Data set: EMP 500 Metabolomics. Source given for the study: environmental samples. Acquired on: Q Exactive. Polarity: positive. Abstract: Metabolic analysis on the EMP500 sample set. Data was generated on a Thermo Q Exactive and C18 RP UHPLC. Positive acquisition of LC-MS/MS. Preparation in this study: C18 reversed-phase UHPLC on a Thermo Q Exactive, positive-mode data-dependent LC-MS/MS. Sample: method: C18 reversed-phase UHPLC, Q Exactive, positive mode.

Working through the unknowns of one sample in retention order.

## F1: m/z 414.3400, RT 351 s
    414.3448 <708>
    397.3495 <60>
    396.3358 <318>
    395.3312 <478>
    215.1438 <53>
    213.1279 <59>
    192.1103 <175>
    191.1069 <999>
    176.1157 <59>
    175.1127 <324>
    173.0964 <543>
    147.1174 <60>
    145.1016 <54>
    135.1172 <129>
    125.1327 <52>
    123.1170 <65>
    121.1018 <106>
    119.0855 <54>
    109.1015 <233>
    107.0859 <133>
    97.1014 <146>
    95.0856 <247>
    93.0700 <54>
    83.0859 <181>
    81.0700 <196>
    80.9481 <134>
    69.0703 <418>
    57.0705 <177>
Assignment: Small ions: 147.1174 C11H15+, 145.1016 C11H13+, 135.1172 C10H15+, 125.1327 C9H17+, 123.1170 C9H15+, 121.1018 C9H13+, 119.0855 C9H11+, 109.1015 C8H13+, 107.0859 C8H11+, 97.1014 C7H13+, 95.0856 C7H11+, 93.0700 C7H9+, 83.0859 C6H11+, 81.0700 C6H9+, 69.0703 C5H9+, 57.0705 C4H9+.

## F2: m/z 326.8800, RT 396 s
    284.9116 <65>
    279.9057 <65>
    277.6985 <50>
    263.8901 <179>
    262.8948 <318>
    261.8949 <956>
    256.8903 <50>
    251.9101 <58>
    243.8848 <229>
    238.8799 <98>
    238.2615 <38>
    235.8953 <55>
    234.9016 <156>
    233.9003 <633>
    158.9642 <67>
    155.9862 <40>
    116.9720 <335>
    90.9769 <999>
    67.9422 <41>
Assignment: Likely inorganic or metal-containing ion.

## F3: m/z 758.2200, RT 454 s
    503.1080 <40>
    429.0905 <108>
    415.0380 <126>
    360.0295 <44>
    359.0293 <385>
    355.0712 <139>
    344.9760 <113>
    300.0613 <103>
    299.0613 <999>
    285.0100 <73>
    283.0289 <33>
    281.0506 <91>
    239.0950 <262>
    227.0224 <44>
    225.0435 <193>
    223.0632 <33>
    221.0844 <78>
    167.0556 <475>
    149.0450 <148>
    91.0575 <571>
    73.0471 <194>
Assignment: Likely siloxane background ion.

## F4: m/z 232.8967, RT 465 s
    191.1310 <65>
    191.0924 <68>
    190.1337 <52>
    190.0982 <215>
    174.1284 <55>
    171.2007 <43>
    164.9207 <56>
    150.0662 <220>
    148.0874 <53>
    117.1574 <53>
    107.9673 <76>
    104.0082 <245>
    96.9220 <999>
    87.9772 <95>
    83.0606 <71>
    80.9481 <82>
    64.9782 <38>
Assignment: Probably not a sample metabolite as such: salt cluster ion, C2O2ClF3Na2K+.

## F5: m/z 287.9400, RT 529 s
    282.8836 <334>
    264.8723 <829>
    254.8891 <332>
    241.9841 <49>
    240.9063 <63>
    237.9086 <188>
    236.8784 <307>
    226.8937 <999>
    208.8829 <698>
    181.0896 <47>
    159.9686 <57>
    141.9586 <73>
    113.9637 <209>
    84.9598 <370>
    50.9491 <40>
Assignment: Likely inorganic or metal-containing ion.
